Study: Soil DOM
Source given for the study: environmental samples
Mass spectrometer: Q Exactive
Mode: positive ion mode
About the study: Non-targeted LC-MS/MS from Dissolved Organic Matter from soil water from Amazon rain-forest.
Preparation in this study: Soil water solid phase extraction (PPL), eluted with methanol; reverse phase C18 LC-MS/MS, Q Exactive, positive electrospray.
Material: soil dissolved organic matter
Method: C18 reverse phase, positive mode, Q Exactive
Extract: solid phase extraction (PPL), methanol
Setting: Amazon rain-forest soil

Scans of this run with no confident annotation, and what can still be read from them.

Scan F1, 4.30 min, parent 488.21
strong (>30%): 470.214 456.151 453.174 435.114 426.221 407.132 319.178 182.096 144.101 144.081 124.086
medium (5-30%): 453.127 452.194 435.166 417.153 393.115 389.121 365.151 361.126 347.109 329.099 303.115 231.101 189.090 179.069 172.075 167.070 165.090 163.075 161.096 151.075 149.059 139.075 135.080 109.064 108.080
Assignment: By mass alone: 167.070 C9H11O3+, 165.090 C10H13O2+, 151.075 C9H11O2+, 144.101 C7H14NO2+, 144.081 C10H10N+, 135.080 C9H11O+, 124.086 C6H10N3+, 109.064 C7H9O+, 108.080 C7H10N+. Formula: undetermined. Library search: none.

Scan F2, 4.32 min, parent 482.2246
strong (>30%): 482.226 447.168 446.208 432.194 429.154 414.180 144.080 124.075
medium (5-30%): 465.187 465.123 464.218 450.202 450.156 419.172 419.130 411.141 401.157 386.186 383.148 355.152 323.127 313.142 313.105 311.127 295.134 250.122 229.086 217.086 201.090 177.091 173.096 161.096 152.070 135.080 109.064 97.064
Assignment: By mass alone: 152.070 C8H10NO2+, 144.080 C10H10N+, 135.080 C9H11O+, 124.075 C7H10NO+, 109.064 C7H9O+, 97.064 C6H9O+. Formula: undetermined. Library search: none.

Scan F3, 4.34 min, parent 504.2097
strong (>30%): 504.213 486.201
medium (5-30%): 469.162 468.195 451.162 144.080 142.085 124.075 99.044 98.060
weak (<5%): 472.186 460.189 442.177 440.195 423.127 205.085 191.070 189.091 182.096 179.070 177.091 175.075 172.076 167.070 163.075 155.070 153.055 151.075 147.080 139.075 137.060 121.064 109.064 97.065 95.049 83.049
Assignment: By mass alone: 151.075 C9H11O2+, 144.080 C10H10N+, 142.085 C7H12NO2+, 124.075 C7H10NO+, 121.064 C8H9O+, 99.044 C5H7O2+, 98.060 C5H8NO+, 95.049 C6H7O+, 83.049 C5H7O+. Formula: undetermined. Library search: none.

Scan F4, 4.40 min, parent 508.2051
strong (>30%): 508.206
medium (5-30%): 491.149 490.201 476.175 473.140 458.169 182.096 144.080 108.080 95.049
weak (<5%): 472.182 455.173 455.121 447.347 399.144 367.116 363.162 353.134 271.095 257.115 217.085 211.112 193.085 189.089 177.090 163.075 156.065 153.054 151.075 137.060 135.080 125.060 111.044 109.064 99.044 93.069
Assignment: By mass alone: 156.065 C7H10NO3+, 153.054 C8H9O3+, 151.075 C9H11O2+, 144.080 C10H10N+, 137.060 C8H9O2+, 135.080 C9H11O+, 125.060 C7H9O2+, 111.044 C6H7O2+, 109.064 C7H9O+, 108.080 C7H10N+, 99.044 C5H7O2+, 95.049 C6H7O+, 93.069 C7H9+. Formula: undetermined. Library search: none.

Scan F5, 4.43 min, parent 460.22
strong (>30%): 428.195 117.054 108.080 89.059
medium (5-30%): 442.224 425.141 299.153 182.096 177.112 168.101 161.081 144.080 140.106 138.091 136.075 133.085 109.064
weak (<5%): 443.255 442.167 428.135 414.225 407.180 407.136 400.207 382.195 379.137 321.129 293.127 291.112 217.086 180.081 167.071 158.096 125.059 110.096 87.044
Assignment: By mass alone: 168.101 C9H14NO2+, 161.081 C7H13O4+, 144.080 C10H10N+, 140.106 C8H14NO+, 138.091 C8H12NO+, 136.075 C8H10NO+, 133.085 C6H13O3+, 117.054 C5H9O3+, 109.064 C7H9O+, 108.080 C7H10N+, 89.059 C4H9O2+. Formula: undetermined. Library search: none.

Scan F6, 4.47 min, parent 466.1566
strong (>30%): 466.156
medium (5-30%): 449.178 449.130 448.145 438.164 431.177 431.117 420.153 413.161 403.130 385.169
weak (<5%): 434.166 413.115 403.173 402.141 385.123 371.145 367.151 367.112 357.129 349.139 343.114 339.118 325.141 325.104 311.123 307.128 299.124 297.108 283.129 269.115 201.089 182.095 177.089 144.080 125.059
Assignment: By mass alone: 144.080 C10H10N+. Formula: undetermined. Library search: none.

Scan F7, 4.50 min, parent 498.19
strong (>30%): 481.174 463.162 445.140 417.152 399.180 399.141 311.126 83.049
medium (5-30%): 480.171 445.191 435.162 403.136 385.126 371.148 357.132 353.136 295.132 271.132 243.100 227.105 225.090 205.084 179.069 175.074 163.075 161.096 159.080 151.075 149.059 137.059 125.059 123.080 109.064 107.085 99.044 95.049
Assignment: By mass alone: 151.075 C9H11O2+, 137.059 C8H9O2+, 125.059 C7H9O2+, 123.080 C8H11O+, 109.064 C7H9O+, 107.085 C8H11+, 99.044 C5H7O2+, 95.049 C6H7O+, 83.049 C5H7O+. Formula: undetermined. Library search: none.

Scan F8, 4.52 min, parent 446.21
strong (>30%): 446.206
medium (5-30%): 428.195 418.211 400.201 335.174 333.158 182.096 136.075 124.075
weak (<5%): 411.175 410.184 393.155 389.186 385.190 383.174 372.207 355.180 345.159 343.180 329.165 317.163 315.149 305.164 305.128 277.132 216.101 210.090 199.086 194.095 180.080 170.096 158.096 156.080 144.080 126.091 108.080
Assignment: By mass alone: 158.096 C11H12N+, 156.080 C11H10N+, 144.080 C10H10N+, 136.075 C8H10NO+, 124.075 C7H10NO+, 108.080 C7H10N+. Formula: undetermined. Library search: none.

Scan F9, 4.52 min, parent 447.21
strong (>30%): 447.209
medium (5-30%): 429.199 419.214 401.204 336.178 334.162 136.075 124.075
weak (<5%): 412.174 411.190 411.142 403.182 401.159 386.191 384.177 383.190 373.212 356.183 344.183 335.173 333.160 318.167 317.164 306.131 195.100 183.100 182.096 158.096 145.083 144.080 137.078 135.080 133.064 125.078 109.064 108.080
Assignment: By mass alone: 158.096 C11H12N+, 144.080 C10H10N+, 136.075 C8H10NO+, 124.075 C7H10NO+, 109.064 C7H9O+, 108.080 C7H10N+. Formula: undetermined. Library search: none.

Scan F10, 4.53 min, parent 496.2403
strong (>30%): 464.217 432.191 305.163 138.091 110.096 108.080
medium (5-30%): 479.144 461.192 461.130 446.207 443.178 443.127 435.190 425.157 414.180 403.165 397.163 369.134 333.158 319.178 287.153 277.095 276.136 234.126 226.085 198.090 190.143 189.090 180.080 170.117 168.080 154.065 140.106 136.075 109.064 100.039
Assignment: By mass alone: 170.117 C9H16NO2+, 154.065 C11H8N+, 140.106 C8H14NO+, 138.091 C8H12NO+, 136.075 C8H10NO+, 110.096 C7H12N+, 109.064 C7H9O+, 108.080 C7H10N+, 100.039 C4H6NO2+. Formula: undetermined. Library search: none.

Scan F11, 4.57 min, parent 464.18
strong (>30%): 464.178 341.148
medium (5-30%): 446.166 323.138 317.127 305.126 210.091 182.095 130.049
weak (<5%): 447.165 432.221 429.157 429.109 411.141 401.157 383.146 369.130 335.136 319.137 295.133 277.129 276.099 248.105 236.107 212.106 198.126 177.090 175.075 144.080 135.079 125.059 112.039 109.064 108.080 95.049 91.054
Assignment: By mass alone: 130.049 C5H8NO3+, 112.039 C5H6NO2+. Formula: undetermined. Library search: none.

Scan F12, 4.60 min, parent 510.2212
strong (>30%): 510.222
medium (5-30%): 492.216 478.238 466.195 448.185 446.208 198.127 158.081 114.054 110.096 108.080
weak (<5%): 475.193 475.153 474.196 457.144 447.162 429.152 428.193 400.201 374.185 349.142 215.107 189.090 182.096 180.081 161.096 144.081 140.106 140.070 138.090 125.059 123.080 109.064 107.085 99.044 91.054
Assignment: By mass alone: 158.081 C7H12NO3+, 144.081 C10H10N+, 140.106 C8H14NO+, 140.070 C7H10NO2+, 138.090 C8H12NO+, 125.059 C7H9O2+, 123.080 C8H11O+, 114.054 C5H8NO2+, 110.096 C7H12N+, 109.064 C7H9O+, 108.080 C7H10N+, 107.085 C8H11+, 99.044 C5H7O2+, 91.054 C7H7+. Formula: undetermined. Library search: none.

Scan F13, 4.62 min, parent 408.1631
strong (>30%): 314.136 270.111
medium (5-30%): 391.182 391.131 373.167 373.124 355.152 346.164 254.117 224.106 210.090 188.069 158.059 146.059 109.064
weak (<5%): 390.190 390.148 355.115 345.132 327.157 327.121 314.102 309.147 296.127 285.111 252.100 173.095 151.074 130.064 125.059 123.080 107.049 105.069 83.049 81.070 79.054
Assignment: By mass alone: 109.064 C7H9O+. Formula: undetermined. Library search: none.

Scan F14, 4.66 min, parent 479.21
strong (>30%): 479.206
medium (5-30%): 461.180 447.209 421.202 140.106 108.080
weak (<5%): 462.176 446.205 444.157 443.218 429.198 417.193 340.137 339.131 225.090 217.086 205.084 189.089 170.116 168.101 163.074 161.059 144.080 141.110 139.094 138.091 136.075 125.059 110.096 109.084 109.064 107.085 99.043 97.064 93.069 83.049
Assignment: By mass alone: 140.106 C8H14NO+, 138.091 C8H12NO+, 136.075 C8H10NO+, 110.096 C7H12N+, 108.080 C7H10N+. Formula: undetermined. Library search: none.

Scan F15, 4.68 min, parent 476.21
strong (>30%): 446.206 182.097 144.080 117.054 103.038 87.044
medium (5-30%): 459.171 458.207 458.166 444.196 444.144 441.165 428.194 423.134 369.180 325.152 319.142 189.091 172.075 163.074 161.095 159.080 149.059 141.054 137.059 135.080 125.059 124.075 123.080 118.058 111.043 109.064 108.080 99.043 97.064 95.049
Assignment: By mass alone: 144.080 C10H10N+, 141.054 C7H9O3+, 135.080 C9H11O+, 125.059 C7H9O2+, 124.075 C7H10NO+, 123.080 C8H11O+, 117.054 C5H9O3+, 111.043 C6H7O2+, 109.064 C7H9O+, 108.080 C7H10N+, 103.038 C4H7O3+, 99.043 C5H7O2+, 97.064 C6H9O+, 95.049 C6H7O+, 87.044 C4H7O2+. Formula: undetermined. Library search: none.
